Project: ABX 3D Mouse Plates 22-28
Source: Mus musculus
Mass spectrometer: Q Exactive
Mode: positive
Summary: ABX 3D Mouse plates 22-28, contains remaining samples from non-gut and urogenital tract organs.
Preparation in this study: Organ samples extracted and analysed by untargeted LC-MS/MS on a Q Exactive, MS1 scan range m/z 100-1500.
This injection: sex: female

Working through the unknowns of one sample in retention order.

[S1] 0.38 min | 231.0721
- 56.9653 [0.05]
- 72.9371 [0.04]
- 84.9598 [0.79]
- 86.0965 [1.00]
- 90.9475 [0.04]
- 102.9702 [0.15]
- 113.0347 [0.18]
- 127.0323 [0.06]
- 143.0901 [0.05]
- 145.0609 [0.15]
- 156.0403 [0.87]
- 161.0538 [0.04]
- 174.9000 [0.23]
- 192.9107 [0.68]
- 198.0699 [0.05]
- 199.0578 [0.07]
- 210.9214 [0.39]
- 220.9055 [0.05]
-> Best ion formula, uncertain: C7H11N4O5+. This ion alone may not settle the call. Some main peaks are unassigned, so the spectrum may be mixed.

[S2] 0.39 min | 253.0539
- 83.0218 [0.04]
- 136.9313 [0.07]
- 154.9416 [0.09]
- 172.9520 [0.18]
- 179.0056 [0.26] (C5H4N2NaO4+ (loss of C2H6N2O))
- 210.0487 [0.91] (C6H9N3NaO4+ (loss of HNCO))
- 211.0328 [0.05] (C6H8N2NaO5+ (loss of CH2N2))
- 221.0277 [1.00] (C6H6N4NaO4+ (loss of CH4O))
- 224.9691 [0.05]
- 236.0284 [0.45] (C7H7N3NaO5+ (loss of NH3))
- 242.9813 [0.24]
- 253.0539 [0.30] (C7H10N4NaO5+ (precursor))
-> Likely formula C7H10N4O5 ([M+Na]+, ion C7H10N4NaO5+).

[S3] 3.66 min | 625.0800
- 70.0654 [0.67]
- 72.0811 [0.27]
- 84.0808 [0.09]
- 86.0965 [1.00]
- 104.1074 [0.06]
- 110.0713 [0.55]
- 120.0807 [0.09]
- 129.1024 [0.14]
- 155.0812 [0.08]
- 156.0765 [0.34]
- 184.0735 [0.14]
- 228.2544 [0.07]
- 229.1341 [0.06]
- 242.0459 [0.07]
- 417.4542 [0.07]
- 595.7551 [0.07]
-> Fragments with one fitting formula: 156.0765 C6H10N3O2+, 155.0812 C7H11N2O2+, 129.1024 C6H13N2O+, 120.0807 C8H10N+, 110.0713 C5H8N3+, 104.1074 C5H14NO+, 86.0965 C5H12N+, 84.0808 C5H10N+, 72.0811 C4H10N+, 70.0654 C4H8N+. Possible markers: 110.0713 (histidine immonium), 70.0654 (proline immonium).

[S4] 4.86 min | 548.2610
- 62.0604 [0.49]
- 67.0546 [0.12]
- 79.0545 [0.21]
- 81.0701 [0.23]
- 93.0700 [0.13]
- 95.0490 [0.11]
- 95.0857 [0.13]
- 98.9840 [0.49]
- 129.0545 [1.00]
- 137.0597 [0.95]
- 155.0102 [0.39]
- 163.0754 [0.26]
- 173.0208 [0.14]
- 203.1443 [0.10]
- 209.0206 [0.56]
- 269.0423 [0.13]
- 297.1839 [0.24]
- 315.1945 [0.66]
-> Candidate ion formulas, none certain: C25H43NO10P+, score 0.77; C30H39NNaO7+, score 0.11. Assuming C25H43NO10P+: fragment formulas: 315.1945 C20H27O3+, 297.1839 C20H25O2+, 269.0423 C8H14O8P+, 209.0206 C6H10O6P+, 173.0208 C3H10O6P+, 163.0754 C10H11O2+, 155.0102 C3H8O5P+, 137.0597 C8H9O2+, 129.0545 C6H9O3+, 98.9840 H4O4P+, 95.0857 C7H11+, 95.0490 C6H7O+, 93.0700 C7H9+, 81.0701 C6H9+, 79.0545 C6H7+, 67.0546 C5H7+, 62.0604 C2H8NO+.

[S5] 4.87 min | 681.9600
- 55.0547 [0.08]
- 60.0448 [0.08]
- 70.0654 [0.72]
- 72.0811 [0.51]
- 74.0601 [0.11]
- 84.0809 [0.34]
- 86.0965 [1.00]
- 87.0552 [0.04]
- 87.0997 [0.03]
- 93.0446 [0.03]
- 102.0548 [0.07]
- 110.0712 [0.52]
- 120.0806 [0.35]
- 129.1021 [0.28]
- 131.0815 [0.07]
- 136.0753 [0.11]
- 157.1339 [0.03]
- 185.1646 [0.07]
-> Fragments with one fitting formula: 136.0753 C8H10NO+, 131.0815 C5H11N2O2+, 129.1021 C6H13N2O+, 120.0806 C8H10N+, 110.0712 C5H8N3+, 102.0548 C4H8NO2+, 86.0965 C5H12N+, 84.0809 C5H10N+, 74.0601 C3H8NO+, 72.0811 C4H10N+, 70.0654 C4H8N+, 60.0448 C2H6NO+, 55.0547 C4H7+. Possible markers: 120.0806 (phenylalanine immonium), 110.0712 (histidine immonium), 86.0965 (leucine or isoleucine immonium).

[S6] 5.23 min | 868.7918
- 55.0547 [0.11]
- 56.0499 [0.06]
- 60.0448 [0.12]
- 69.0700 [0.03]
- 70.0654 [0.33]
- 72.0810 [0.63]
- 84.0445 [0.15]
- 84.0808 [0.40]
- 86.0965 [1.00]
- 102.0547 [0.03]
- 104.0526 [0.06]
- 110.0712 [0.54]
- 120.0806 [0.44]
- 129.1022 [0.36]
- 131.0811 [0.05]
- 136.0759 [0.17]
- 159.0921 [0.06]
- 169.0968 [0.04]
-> Fragments with one fitting formula: 159.0921 C10H11N2+, 136.0759 C8H10NO+, 129.1022 C6H13N2O+, 120.0806 C8H10N+, 110.0712 C5H8N3+, 86.0965 C5H12N+, 84.0808 C5H10N+, 84.0445 C4H6NO+, 72.0810 C4H10N+, 70.0654 C4H8N+, 60.0448 C2H6NO+, 56.0499 C3H6N+, 55.0547 C4H7+. Possible markers: 136.0759 (tyrosine immonium), 120.0806 (phenylalanine immonium), 110.0712 (histidine immonium).

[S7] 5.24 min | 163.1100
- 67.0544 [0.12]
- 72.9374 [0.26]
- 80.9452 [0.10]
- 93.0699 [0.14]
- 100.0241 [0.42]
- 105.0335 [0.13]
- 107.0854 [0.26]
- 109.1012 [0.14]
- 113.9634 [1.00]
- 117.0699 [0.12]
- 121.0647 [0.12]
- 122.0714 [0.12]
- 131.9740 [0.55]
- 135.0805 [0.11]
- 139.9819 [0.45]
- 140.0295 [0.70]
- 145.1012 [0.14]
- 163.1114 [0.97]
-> Best ion formula, uncertain: C11H15O+.

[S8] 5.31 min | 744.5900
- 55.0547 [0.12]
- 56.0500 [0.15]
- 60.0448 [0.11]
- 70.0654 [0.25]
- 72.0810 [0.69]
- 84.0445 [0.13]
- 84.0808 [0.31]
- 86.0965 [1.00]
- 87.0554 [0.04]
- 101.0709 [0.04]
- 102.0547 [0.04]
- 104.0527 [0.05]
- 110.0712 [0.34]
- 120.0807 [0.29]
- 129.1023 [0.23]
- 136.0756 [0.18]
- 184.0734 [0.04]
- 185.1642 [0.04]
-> Fragments with one fitting formula: 136.0756 C8H10NO+, 129.1023 C6H13N2O+, 120.0807 C8H10N+, 110.0712 C5H8N3+, 86.0965 C5H12N+, 84.0808 C5H10N+, 84.0445 C4H6NO+, 72.0810 C4H10N+, 70.0654 C4H8N+, 60.0448 C2H6NO+, 56.0500 C3H6N+, 55.0547 C4H7+. Possible markers: 136.0756 (tyrosine immonium), 120.0807 (phenylalanine immonium), 110.0712 (histidine immonium).

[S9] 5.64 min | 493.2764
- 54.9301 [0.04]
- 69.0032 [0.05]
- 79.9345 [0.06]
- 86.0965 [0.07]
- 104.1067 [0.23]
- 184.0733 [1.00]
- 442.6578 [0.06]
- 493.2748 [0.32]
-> Fragments with one fitting formula: 104.1067 C5H14NO+, 86.0965 C5H12N+. Possible markers: 104.1067 (choline).

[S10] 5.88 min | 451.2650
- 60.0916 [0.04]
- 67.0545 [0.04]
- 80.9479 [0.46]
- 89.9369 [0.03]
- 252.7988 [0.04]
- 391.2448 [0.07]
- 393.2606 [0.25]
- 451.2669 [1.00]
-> Losses from the precursor: C2H4O2 to 391.2448. Fragments with one fitting formula: 67.0545 C5H7+.

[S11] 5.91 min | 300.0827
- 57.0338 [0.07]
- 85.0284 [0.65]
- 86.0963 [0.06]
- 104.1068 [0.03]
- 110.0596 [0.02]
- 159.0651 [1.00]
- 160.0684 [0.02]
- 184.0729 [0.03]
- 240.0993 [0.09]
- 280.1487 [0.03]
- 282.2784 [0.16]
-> Losses from the precursor: C2H8NO4P to 159.0651. Fragments with one fitting formula: 159.0651 C7H11O4+, 86.0963 C5H12N+, 85.0284 C4H5O2+, 57.0338 C3H5O+. Candidate ion formulas, none certain: C9H19NO8P+, score 0.17; C11H14N3O7+, score 0.10.

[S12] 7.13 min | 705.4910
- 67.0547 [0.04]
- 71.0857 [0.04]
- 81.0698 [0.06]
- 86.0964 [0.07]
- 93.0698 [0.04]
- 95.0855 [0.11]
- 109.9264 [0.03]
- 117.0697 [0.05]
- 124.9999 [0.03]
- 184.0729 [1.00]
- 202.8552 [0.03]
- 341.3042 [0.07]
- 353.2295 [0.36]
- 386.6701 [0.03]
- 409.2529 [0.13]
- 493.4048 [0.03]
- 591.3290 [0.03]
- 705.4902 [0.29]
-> Fragments with one fitting formula: 95.0855 C7H11+, 86.0964 C5H12N+, 81.0698 C6H9+.

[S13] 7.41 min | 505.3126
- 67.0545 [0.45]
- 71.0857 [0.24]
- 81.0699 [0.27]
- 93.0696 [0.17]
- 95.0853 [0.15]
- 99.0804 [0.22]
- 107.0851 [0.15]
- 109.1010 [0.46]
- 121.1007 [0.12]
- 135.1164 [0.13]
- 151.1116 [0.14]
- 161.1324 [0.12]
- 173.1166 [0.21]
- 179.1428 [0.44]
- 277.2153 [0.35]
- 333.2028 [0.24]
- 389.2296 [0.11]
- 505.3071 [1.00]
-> Fragments with one fitting formula: 161.1324 C12H17+, 151.1116 C10H15O+, 135.1164 C10H15+, 121.1007 C9H13+, 109.1010 C8H13+, 107.0851 C8H11+, 99.0804 C6H11O+, 95.0853 C7H11+, 93.0696 C7H9+, 81.0699 C6H9+, 71.0857 C5H11+, 67.0545 C5H7+. Candidate ion formulas, none certain: C27H46NaO7+, score 0.28.

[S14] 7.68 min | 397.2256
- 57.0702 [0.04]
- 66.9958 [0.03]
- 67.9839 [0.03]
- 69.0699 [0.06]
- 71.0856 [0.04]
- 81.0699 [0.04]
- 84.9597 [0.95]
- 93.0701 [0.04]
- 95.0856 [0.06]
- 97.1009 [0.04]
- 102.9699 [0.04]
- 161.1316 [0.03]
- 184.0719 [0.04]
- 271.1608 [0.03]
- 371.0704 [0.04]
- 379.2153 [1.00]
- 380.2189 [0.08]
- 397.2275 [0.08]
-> Losses from the precursor: H2O to 379.2153. Fragments with one fitting formula: 95.0856 C7H11+, 69.0699 C5H9+.

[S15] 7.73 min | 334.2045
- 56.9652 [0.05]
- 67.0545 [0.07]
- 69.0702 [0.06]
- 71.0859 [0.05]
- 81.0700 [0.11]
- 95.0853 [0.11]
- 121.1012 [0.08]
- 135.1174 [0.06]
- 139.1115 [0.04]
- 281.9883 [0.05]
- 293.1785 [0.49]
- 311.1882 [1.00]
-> Fragments with one fitting formula: 121.1012 C9H13+, 95.0853 C7H11+, 81.0700 C6H9+, 69.0702 C5H9+, 67.0545 C5H7+.
